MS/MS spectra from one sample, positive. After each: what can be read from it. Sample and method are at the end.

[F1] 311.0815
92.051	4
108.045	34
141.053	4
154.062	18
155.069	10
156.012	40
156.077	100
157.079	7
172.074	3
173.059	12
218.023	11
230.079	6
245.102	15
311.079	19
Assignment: Likely Sulfadimethoxine, COc1cc(NS(=O)(=O)c2ccc(N)cc2)nc(OC)n1 (C12H14N4O4S, [M+H]+). Class: Benzene and substituted derivatives. Retention time: 293 s.
Chance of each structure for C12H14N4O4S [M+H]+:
0.78 Sulfadimethoxine, COc1cc(NS(=O)(=O)c2ccc(N)cc2)nc(OC)n1
0.09 sulphamoprine, COc1cc(OC)nc(NS(=O)(=O)c2ccc(N)cc2)n1
0.05 Sulfadoxine, COc1ncnc(NS(=O)(=O)c2ccc(N)cc2)c1OC
0.08 other
Peak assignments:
108.045 C6H6NO+
155.069 C8H11O3+
156.012 C6H6NO2S+ (*S(=O)(=O)c1ccc(N)cc1)
156.077 C6H10N3O2+ (*Nc1cc(OC)nc(OC)n1)
218.023 C6H8N3O4S+ (*S(=O)(=O)Nc1cc(OC)nc(OC)n1)
245.102 C12H13N4O2+ (H2O2S lost)
311.079 precursor

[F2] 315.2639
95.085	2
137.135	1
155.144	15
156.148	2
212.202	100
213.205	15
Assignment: [M+H]+ of C17H34N2O3; best candidate, uncertain: 2-[3-(decanoylamino)propyl-dimethylazaniumyl]acetate, CCCCCCCCCC(=O)NCCC[N+](C)(C)CC(=O)[O-]. Retention time: 332 s.
Chance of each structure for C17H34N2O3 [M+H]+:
0.54 2-[3-(decanoylamino)propyl-dimethylazaniumyl]acetate, CCCCCCCCCC(=O)NCCC[N+](C)(C)CC(=O)[O-]
0.46 other
Peak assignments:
155.144 C10H19O+
212.202 C13H26NO+

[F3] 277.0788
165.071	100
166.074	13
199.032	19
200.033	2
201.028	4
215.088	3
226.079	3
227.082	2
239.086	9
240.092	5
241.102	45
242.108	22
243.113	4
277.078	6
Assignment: Likely (2-Chlorophenyl)diphenylmethanol, OC(c1ccccc1)(c1ccccc1)c1ccccc1Cl (C19H15ClO, [M+H-H2O]+). Class: Triphenyl compounds. Retention time: 357 s.
Chance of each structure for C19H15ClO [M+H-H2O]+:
0.76 (2-Chlorophenyl)diphenylmethanol, OC(c1ccccc1)(c1ccccc1)c1ccccc1Cl
0.24 other
Peak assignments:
165.071 C13H9+
199.032 C13H8Cl+ (C6H6 lost)
241.102 C19H13+ (HCl lost)
277.078 precursor

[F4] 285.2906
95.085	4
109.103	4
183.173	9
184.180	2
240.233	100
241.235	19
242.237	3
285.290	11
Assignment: Likely N-[3-(Dimethylamino)propyl]dodecanamide, CCCCCCCCCCCC(=O)NCCCN(C)C or a close isomer (C17H36N2O, [M+H]+). Class: Fatty Acyls. Retention time: 383 s.
Chance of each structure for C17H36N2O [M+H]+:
0.90 N-[3-(Dimethylamino)propyl]dodecanamide, CCCCCCCCCCCC(=O)NCCCN(C)C
0.10 other
Peak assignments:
95.085 C7H11+
183.173 C12H23O+
240.233 C15H30NO+ (C2H7N lost)
285.290 precursor

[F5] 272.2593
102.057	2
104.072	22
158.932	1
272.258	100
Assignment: Best ion formula, uncertain: C16H34NO2+. Retention time: 397 s.
Chance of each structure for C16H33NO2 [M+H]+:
0.14 2-(Dodecyldimethylammonio)acetate, CCCCCCCCCCCC[N+](C)(C)CC(=O)[O-]
0.86 other
Peak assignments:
104.072 C4H10NO2+
272.258 precursor

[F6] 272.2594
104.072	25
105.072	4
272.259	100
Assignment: Ion formula C16H34NO2+; adduct and structure open. Retention time: 398 s.
Chance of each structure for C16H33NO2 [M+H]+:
0.30 2-(Dodecyldimethylammonio)acetate, CCCCCCCCCCCC[N+](C)(C)CC(=O)[O-]
0.70 other
Peak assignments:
104.072 C4H10NO2+
272.259 precursor

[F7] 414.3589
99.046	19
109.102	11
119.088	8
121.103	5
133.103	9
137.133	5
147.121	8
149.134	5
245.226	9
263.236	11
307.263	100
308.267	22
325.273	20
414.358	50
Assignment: Best ion formula, uncertain: C24H48NO4+. Some main peaks are unassigned, so the spectrum may be mixed. Retention time: 425 s.

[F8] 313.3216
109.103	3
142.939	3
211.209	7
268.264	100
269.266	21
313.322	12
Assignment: Likely N-[3-(dimethylamino)propyl]tetradecanamide, CCCCCCCCCCCCCC(=O)NCCCN(C)C or a close isomer (C19H40N2O, [M+H]+). Class: Fatty Acyls. Retention time: 432 s.
Chance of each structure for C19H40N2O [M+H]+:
0.81 N-[3-(dimethylamino)propyl]tetradecanamide, CCCCCCCCCCCCCC(=O)NCCCN(C)C
0.19 other
Peak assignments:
268.264 C17H34NO+ (C2H7N lost)
313.322 precursor

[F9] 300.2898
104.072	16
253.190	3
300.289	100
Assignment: Ion formula C18H38NO2+; adduct and structure open. This scan alone may not settle the call. Retention time: 446 s.
Chance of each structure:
0.05 3-dehydro-sphinganine, CCCCCCCCCCCCCCCC(=O)C(N)CO as [M+H]+
0.03 carboxymethyl-dimethyl-tetradecylazanium, CCCCCCCCCCCCCC[N+](C)(C)CC(=O)O as [M]+
0.92 other
Peak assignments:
104.072 C4H10NO2+
300.289 precursor

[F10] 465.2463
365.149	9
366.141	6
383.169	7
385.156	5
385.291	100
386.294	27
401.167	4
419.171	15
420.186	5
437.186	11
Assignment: [M+Na]+ of C20H42O8S; a weak lead is CCCCCCCCCCCCOCCOCCOCCOCCOS(=O)(=O)O or something close to it. Retention time: 482 s.
Chance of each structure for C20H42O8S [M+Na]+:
0.65 CCCCCCCCCCCCOCCOCCOCCOCCOS(=O)(=O)O
0.35 other
Peak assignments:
385.291 C20H42NaO5+ (SO3 lost)

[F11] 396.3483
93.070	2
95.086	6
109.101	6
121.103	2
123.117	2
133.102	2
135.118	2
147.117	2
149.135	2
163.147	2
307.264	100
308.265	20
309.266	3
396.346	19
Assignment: Best ion formula, uncertain: C24H46NO3+. Retention time: 487 s.
Chance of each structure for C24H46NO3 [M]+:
0.16 CCCCCC=CCC=CCCCCCCCC(=O)OCC[N+](C)(C)CCO (in silico)
0.84 other
Peak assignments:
95.086 C7H11+
109.101 C8H13+
307.264 C20H35O2+ (C4H11NO lost)
396.346 precursor

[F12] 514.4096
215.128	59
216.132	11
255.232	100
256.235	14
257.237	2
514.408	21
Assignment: Best ion formula, uncertain: C29H56NO6+. Retention time: 495 s.
Peak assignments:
215.128 C11H19O4+
255.232 C16H31O2+
514.408 precursor

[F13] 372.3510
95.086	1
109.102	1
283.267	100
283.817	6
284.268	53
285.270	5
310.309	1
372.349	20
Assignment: Ion formula C22H46NO3+; adduct and structure open. Some main peaks are unassigned, so the spectrum may be mixed. Retention time: 500 s.

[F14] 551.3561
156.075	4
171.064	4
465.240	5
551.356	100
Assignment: Best ion formula, uncertain: C31H51O8+. This scan alone may not settle the call. Retention time: 510 s.

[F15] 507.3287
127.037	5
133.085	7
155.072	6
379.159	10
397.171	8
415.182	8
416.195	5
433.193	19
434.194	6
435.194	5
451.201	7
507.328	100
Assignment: Best ion formula, uncertain: C29H47O7+. This scan alone may not settle the call. Retention time: 510 s.

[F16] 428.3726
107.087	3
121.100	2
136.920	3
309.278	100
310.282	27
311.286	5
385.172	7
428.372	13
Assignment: [M]+ of C25H50NO4; a weak lead is CCCCCCCCC=CCCCCCCCC(=O)OCC[N+](C)(CCO)CCO or something close to it. Retention time: 511 s.
Chance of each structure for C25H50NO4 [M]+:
0.59 CCCCCCCCC=CCCCCCCCC(=O)OCC[N+](C)(CCO)CCO
0.41 other
Peak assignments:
309.278 C20H37O2+
428.372 precursor

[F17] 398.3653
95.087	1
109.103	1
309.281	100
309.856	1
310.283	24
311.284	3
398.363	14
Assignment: [M]+ of C24H48NO3; a weak lead is CCCCCCCCC=CCCCCCCCC(=O)OCC[N+](C)(C)CCO or something close to it. Class: Fatty Acyls. Retention time: 512 s.
Chance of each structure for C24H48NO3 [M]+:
0.58 CCCCCCCCC=CCCCCCCCC(=O)OCC[N+](C)(C)CCO
0.42 other
Peak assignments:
309.281 C20H37O2+ (C4H11NO lost)
398.363 precursor

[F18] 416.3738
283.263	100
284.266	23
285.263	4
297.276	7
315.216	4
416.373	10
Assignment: Best ion formula, uncertain: C24H50NO4+. Retention time: 521 s.
Peak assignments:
283.263 C18H35O2+
297.276 C19H37O2+
416.373 precursor

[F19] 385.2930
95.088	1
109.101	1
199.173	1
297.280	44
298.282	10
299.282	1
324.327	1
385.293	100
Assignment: Candidate ion formulas, none certain: C22H41O5+ (53% of fragment height). Retention time: 530 s.

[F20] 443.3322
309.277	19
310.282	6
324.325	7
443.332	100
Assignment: Ion C23H48NaO6+, likely [M+Na]+ of C23H48O6; structure open. Class: Organooxygen compounds. Another ion of the same compound would help confirm this. Retention time: 532 s.

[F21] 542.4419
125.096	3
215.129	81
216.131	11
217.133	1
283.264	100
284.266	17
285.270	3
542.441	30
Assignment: Best ion formula, uncertain: C31H60NO6+. Retention time: 533 s.
Chance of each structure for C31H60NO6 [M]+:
0.15 CCCCCCCCCCCCCCCC(=O)OCC[N+](C)(C)CCOC(=O)CCCCCCCC(=O)O (in silico)
0.85 other
Peak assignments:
215.129 C11H19O4+
283.264 C18H35O2+
542.441 precursor

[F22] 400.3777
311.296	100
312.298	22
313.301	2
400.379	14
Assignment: [M]+ of C24H50NO3; a weak lead is 2-hydroxyethyl-dimethyl-(2-octadecanoyloxyethyl)azanium, CCCCCCCCCCCCCCCCCC(=O)OCC[N+](C)(C)CCO or something close to it. Retention time: 539 s.
Chance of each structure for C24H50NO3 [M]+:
0.59 2-hydroxyethyl-dimethyl-(2-octadecanoyloxyethyl)azanium, CCCCCCCCCCCCCCCCCC(=O)OCC[N+](C)(C)CCO
0.41 other
Peak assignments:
311.296 C20H39O2+ (C4H11NO lost)
400.379 precursor

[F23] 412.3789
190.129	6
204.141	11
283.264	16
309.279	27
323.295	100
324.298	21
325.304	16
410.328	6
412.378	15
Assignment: Best ion formula, uncertain: C25H50NO3+. This scan alone may not settle the call. Retention time: 539 s.
Chance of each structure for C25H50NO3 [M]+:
0.15 2-(4-methylmorpholin-4-ium-4-yl)ethyl octadecanoate, CCCCCCCCCCCCCCCCCC(=O)OCC[N+]1(C)CCOCC1
0.85 other
Peak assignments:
283.264 C18H35O2+
309.279 C20H37O2+
323.295 C21H39O2+ (C4H11NO lost)
412.378 precursor

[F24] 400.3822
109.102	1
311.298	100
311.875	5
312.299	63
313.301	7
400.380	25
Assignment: [M]+ of C24H50NO3; a weak lead is 2-hydroxyethyl-dimethyl-(2-octadecanoyloxyethyl)azanium, CCCCCCCCCCCCCCCCCC(=O)OCC[N+](C)(C)CCO or something close to it. Retention time: 539 s.
Chance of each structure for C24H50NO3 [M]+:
0.59 2-hydroxyethyl-dimethyl-(2-octadecanoyloxyethyl)azanium, CCCCCCCCCCCCCCCCCC(=O)OCC[N+](C)(C)CCO
0.41 other
Peak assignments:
311.298 C20H39O2+ (C4H11NO lost)
400.380 precursor

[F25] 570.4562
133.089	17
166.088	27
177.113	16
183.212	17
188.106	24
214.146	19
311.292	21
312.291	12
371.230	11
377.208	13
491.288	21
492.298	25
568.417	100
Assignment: Ion formula C29H64NO9+; adduct and structure open. Class: Organooxygen compounds. This scan alone may not settle the call. Retention time: 556 s.
Peak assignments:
166.088 C9H12NO2+
177.113 C8H17O4+
183.212 C13H27+
188.106 C12H14NO+
214.146 C11H20NO3+
311.292 C20H39O2+
312.291 C19H38NO2+
371.230 C16H35O9+

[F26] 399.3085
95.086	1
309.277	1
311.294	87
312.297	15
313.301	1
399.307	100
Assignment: [M+Na]+ of C21H44O5; a weak lead is 2-[2-[2-(2-tridecan-7-yloxyethoxy)ethoxy]ethoxy]ethanol, CCCCCCC(CCCCCC)OCCOCCOCCOCCO or something close to it. Class: Organooxygen compounds. Another ion of the same compound would help confirm this. Retention time: 561 s.
Peak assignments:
311.294 C20H39O2+ (CH5NaO3 lost)
399.307 precursor

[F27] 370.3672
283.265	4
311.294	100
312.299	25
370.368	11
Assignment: Likely Choline stearate, CCCCCCCCCCCCCCCCCC(=O)OCC[N+](C)(C)C or a close isomer (C23H48NO2, [M]+). Class: Organonitrogen compounds. Retention time: 565 s.
Chance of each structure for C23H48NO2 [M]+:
0.80 Choline stearate, CCCCCCCCCCCCCCCCCC(=O)OCC[N+](C)(C)C
0.20 other
Peak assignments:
283.265 C18H35O2+ (C5H13N lost)
311.294 C20H39O2+ (C3H9N lost)
370.368 precursor

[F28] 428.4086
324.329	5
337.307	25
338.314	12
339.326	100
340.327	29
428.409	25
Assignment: Ion C26H54NO3+, likely [M]+ of C26H54NO3; structure open. Retention time: 566 s.
Chance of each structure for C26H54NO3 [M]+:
0.17 CCCCCCCCCCCCCCCCCCCC(=O)OCC[N+](C)(C)CCO (in silico)
0.83 other
Peak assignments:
324.329 C21H42NO+
339.326 C22H43O2+ (C4H11NO lost)
428.409 precursor

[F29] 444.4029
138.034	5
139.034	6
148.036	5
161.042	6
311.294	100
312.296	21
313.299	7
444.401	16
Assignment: Best ion formula, uncertain: C26H54NO4+. Retention time: 568 s.
Chance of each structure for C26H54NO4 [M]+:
0.11 CCCCCCCCCCCCCCCCCC(=O)OCC[N+](C)(C)CCOCCO (in silico)
0.89 other
Peak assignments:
311.294 C20H39O2+
444.401 precursor

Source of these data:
Study organism: Homo sapiens
Instrument: maXis
Preparation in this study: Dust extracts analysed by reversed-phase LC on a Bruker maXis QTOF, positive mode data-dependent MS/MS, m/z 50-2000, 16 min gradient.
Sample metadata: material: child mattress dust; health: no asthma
Project: Mattress Dust
